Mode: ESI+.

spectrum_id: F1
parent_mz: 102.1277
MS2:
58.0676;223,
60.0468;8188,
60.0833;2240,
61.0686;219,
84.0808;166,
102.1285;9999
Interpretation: Best ion formula, uncertain: C6H16N+. Retention 467 s.

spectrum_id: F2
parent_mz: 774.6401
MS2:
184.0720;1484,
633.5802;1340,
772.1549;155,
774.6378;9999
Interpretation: Probably PC O-36:1, C44H88NO7P, as [M+H]+. A better scan would help confirm this. Retention 479 s.
Peaks:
  184.0720 C5H15NO4P+
  633.5802 C41H77O4+
  774.6378 C44H89NO7P+ precursor

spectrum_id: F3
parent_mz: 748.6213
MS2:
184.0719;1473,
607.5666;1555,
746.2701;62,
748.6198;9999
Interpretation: Best ion formula, uncertain: C42H87NO7P+. Retention 473 s.
Peaks:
  184.0719 C9H12O4+•
  607.5666 C39H75O4+
  748.6198 C42H87NO7P+ precursor

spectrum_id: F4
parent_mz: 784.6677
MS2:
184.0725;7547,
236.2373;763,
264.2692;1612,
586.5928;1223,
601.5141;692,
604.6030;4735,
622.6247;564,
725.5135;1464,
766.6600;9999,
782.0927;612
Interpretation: Precursor loses H2O to 766.6600, C6H12O6 to 604.6030. Retention 479 s.

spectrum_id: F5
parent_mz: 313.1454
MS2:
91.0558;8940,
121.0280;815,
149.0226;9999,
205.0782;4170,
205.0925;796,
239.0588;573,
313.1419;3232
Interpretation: Best ion formula, uncertain: C19H21O4+. A better scan would help confirm this. Retention 468 s.

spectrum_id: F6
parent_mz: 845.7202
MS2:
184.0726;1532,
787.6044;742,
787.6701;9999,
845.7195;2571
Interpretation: Probably HexCer 42:1;O3, C48H93NO9, as [M+NH4]+. A better scan would help confirm this. Retention 474 s.
Peaks:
  184.0726 C9H12O4+•
  787.6701 C46H91O9+
  845.7195 C48H97N2O9+ precursor

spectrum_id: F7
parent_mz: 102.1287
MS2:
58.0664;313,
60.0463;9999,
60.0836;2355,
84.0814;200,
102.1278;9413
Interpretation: Best ion formula, uncertain: C6H16N+. Retention 478 s.

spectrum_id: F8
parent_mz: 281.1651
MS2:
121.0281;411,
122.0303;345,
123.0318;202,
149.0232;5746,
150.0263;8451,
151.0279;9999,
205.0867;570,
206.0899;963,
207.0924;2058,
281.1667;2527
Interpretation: Best ion formula, uncertain: C16H23O4+. The selected precursor is its M+2 isotope peak. Retention 475 s.

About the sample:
Run type: pooled QC
Dataset: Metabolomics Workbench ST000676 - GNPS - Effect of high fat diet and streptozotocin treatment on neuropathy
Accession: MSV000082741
